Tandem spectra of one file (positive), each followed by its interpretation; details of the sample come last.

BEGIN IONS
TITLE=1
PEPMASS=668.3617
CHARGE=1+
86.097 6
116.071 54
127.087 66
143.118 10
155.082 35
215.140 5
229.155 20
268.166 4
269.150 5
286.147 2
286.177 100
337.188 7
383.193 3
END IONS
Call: Fragments with one fitting formula: 155.082 C7H11N2O2+, 143.118 C7H15N2O+, 127.087 C6H11N2O+, 116.071 C5H10NO2+, 86.097 C5H12N+. Retention 2.9 min.

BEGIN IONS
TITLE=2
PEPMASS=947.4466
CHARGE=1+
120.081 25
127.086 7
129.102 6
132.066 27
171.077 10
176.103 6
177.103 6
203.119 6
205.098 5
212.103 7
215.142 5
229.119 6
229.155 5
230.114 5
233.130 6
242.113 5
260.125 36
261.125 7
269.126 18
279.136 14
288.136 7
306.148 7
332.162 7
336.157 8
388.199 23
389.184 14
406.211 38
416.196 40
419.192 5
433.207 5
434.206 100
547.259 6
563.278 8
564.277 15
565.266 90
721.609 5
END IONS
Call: Fragments with one fitting formula: 132.066 C5H10NO3+, 129.102 C6H13N2O+, 127.086 C6H11N2O+, 120.081 C8H10N+. Commonly read as 120.081 (phenylalanine immonium), though other structures fit. Retention 2.9 min.

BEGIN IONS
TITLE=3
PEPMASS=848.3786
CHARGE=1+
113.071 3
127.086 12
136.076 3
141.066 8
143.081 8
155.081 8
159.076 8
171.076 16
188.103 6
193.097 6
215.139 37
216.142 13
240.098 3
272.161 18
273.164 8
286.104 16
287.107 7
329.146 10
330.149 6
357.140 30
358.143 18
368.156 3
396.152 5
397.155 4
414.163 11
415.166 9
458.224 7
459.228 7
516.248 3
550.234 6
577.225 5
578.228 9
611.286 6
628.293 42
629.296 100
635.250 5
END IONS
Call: Fragments with one fitting formula: 171.076 C7H11N2O3+, 159.076 C6H11N2O3+, 155.081 C7H11N2O2+, 143.081 C6H11N2O2+, 141.066 C6H9N2O2+, 127.086 C6H11N2O+. Retention 2.9 min.

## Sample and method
Sample origin: Burkholderia
Instrument: Orbitrap ID-X
Study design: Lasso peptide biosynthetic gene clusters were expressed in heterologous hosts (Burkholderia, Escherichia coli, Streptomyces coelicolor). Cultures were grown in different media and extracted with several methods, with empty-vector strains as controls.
Medium: 2S4G
Extract: methanol pellet extraction
Method: Orbitrap ID-X LC-MS/MS
Dataset: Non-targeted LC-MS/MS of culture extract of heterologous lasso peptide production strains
